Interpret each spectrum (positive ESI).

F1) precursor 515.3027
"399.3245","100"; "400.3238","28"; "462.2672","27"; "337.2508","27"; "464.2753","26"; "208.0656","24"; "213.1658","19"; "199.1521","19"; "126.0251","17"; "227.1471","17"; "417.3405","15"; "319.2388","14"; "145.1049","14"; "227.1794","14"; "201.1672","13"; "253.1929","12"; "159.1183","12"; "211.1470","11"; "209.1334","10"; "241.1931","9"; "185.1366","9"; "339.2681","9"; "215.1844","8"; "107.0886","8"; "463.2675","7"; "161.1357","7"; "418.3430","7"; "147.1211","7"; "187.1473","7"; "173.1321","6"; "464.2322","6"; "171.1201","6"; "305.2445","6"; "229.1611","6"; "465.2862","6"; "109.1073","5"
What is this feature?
The ion is C27H47O7S+. This scan alone may not settle the call. Much of the strong signal is not assigned to this ion. Elutes at 288 s.

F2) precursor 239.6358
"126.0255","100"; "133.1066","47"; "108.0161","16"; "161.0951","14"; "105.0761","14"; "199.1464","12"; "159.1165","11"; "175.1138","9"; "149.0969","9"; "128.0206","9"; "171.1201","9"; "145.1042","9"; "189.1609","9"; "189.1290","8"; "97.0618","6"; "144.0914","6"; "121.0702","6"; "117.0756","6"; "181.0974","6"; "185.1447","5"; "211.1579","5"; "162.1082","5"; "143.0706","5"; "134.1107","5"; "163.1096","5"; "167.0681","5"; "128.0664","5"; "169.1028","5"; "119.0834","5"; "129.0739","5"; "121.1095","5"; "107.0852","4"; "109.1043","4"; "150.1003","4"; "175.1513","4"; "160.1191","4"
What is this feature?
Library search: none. Formula: undetermined. Elutes at 291 s.

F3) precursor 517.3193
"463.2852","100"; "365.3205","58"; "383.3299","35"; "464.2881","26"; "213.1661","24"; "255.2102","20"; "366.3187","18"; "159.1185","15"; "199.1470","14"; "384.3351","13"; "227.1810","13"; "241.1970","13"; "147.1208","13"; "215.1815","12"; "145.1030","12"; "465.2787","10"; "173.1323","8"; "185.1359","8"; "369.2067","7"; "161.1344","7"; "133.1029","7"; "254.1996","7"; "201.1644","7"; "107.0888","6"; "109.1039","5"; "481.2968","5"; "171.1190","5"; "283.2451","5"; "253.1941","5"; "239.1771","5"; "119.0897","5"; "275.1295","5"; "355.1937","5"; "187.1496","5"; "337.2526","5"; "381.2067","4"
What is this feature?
C27H49O7S+; most likely C27H48O7S as [M+H]+. No structure assigned. Likely class: Steroids and steroid derivatives. Elutes at 322 s.
Peaks:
  119.0897 = C6H15S+
  147.1208 = C8H19S+
  171.1190 = C10H19S+
  173.1323 = C13H17+
  185.1359 = C11H21S+
  199.1470 = C15H19+
  201.1644 = C15H21+
  213.1661 = C13H25S+
  215.1815 = C13H27S+
  227.1810 = C14H27S+
  241.1970 = C15H29S+
  253.1941 = C19H25+
  255.2102 = C19H27+
  275.1295 = C13H23O4S+
  283.2451 = C18H35S+
  337.2526 = C24H33O+
  355.1937 = C19H31O4S+
  369.2067 = C20H33O4S+
  463.2852 = C27H43O4S+
  481.2968 = C27H45O5S+
Structure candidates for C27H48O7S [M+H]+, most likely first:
  CC(CCCC(C)C1CCC2C3C(O)CC4CC(O)CCC4(C)C3CC(O)C12C)COS(=O)(=O)O (in silico) (13%)
  not listed (87%)

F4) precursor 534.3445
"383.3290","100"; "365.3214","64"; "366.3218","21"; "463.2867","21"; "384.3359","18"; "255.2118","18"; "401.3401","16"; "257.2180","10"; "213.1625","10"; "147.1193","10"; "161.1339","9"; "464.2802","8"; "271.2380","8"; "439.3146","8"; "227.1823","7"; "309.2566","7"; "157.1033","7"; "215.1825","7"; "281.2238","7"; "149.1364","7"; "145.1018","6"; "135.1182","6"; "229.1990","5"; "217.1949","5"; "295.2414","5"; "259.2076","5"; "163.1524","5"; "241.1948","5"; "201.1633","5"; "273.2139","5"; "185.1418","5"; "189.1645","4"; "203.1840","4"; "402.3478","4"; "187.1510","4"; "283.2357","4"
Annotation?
Tentative composition C27H52NO7S+. Elutes at 325 s.

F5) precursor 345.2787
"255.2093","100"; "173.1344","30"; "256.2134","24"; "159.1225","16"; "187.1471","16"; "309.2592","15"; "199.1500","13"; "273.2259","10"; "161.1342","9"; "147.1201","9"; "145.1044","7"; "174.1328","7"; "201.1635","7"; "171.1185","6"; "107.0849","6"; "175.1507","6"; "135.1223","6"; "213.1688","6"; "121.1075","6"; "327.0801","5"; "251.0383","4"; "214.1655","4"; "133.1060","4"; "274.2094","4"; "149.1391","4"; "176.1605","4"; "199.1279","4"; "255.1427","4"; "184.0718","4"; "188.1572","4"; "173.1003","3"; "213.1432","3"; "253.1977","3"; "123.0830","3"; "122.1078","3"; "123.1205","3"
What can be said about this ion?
Tentative composition C23H37O2+. This scan alone may not settle the call. Elutes at 333 s.
Peaks:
  107.0849 = C8H11+
  187.1471 = C14H19+
  201.1635 = C15H21+
  255.2093 = C19H27+

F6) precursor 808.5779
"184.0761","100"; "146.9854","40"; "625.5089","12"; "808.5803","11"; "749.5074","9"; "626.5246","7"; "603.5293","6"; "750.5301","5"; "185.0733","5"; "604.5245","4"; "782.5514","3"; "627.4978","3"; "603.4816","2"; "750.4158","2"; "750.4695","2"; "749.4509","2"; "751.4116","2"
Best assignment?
Tentative composition C46H81NO8P+. What was isolated is the M+2 isotope of that ion. Elutes at 414 s.

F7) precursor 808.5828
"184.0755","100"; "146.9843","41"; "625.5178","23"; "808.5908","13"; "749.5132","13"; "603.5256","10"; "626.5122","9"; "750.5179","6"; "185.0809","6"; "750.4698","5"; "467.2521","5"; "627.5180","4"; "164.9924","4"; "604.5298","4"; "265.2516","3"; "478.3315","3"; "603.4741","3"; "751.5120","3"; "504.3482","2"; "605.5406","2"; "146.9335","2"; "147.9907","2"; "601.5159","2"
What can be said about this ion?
Tentatively the lipid PC 38:5 (C46H82NO8P, [M+H]+). This scan alone may not settle the call. Elutes at 425 s.
Peaks:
  146.9843 = C4H4O4P+
  184.0755 = C12H10NO+
  467.2521 = C25H40O6P+
  749.5132 = C43H74O8P+
  808.5908 = C46H83NO8P+ (precursor)

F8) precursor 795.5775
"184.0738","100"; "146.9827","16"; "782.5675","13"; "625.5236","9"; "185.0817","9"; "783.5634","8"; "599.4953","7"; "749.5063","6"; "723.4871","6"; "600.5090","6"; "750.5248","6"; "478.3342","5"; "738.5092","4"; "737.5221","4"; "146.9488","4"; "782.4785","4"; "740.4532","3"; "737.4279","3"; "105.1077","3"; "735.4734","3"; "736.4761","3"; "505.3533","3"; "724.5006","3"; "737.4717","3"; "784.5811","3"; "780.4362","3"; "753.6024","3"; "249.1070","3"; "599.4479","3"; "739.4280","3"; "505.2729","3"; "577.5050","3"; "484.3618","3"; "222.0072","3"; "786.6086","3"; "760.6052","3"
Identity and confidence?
Tentative composition C45H81NO8P+. Elutes at 447 s.

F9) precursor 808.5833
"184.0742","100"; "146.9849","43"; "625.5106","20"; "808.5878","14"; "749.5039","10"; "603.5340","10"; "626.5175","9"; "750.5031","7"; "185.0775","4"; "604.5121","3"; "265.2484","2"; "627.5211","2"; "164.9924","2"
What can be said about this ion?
Tentative composition C44H84NNaO8P+. This scan alone may not settle the call. Elutes at 488 s.

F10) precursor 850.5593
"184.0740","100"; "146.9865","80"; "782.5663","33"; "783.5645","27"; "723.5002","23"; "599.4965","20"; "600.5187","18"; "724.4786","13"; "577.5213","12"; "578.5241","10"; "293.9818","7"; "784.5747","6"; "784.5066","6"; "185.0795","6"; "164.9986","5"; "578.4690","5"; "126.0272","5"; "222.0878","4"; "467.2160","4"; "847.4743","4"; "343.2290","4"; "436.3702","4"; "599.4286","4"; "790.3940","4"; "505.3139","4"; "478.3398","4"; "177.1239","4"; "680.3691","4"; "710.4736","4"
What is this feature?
Tentative composition C47H81NO10P+. Elutes at 492 s.
Peaks:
  184.0740 = C5H15NO4P+
  222.0878 = C8H17NO4P+
  467.2160 = C24H36O7P+
  578.4690 = C35H65NO3P+
  578.5241 = C33H73NO4P+
  600.5187 = C35H70NO6+
  724.4786 = C44H69O6P+•
  784.5066 = C42H75NO10P+

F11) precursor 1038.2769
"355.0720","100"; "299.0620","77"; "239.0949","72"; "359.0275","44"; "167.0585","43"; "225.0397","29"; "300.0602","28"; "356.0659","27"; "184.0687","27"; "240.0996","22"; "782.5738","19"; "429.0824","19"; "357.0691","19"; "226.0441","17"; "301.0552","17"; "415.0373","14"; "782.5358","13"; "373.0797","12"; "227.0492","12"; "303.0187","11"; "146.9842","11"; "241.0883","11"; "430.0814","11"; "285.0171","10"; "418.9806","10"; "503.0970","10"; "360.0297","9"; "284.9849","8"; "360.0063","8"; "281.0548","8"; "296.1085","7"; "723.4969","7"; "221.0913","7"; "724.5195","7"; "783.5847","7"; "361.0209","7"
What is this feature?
Likely siloxane background ion. This scan alone may not settle the call. Elutes at 507 s.

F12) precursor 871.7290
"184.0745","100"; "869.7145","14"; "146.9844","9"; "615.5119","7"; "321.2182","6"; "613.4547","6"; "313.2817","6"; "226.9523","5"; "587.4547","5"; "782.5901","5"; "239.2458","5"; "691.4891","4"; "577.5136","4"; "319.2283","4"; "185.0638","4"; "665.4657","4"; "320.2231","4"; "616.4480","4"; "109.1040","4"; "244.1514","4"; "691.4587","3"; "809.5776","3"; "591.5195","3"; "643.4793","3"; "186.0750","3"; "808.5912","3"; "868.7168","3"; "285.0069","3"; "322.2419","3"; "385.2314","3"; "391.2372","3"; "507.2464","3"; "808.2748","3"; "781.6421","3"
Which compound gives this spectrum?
Tentatively the lipid PC O-42:3 (C50H96NO7P, [M+NH4]+). Elutes at 510 s.
Peaks:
  146.9844 = C4H4O4P+
  184.0745 = C12H10NO+
  587.4547 = C32H64N2O5P+
  613.4547 = C35H66O6P+
  615.5119 = C36H72O5P+

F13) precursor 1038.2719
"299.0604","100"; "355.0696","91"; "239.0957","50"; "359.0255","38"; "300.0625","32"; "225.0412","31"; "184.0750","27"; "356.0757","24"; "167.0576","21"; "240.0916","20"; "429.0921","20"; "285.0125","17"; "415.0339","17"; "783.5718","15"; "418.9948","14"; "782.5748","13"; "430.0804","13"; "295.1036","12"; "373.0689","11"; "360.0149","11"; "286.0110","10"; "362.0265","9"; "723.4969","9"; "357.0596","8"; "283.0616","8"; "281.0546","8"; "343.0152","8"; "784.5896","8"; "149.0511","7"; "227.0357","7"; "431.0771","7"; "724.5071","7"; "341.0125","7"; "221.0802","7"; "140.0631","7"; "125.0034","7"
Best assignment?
Likely siloxane background ion. Elutes at 510 s.

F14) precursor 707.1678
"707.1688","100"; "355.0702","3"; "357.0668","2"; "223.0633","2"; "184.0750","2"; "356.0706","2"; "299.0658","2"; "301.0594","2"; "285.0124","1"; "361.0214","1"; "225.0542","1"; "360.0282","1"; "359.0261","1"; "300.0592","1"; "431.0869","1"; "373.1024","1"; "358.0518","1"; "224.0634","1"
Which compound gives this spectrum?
Likely siloxane background ion. This scan alone may not settle the call. Elutes at 512 s.

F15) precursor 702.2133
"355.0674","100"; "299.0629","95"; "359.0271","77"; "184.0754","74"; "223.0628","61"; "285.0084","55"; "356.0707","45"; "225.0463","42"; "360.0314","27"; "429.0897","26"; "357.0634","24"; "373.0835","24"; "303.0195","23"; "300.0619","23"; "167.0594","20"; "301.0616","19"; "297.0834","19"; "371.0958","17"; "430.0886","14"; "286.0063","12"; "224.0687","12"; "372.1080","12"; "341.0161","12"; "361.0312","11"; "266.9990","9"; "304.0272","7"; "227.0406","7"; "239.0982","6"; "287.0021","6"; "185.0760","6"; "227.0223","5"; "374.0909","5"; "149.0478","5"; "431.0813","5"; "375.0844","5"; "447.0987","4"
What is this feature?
Likely siloxane background ion. Elutes at 513 s.

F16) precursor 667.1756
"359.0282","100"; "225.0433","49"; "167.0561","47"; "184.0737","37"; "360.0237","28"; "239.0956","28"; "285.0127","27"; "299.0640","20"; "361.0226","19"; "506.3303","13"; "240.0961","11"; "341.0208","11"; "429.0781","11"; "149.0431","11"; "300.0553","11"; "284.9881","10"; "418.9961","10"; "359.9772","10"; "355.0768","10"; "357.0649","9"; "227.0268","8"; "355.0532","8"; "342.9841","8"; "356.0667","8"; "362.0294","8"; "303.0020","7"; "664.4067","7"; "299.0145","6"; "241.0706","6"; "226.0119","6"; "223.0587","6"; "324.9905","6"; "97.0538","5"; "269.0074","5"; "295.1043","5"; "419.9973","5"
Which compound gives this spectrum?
Likely siloxane background ion. This scan alone may not settle the call. Elutes at 513 s.

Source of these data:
Source given for the study: animalia
Mass spectrometer: maXis
Preparation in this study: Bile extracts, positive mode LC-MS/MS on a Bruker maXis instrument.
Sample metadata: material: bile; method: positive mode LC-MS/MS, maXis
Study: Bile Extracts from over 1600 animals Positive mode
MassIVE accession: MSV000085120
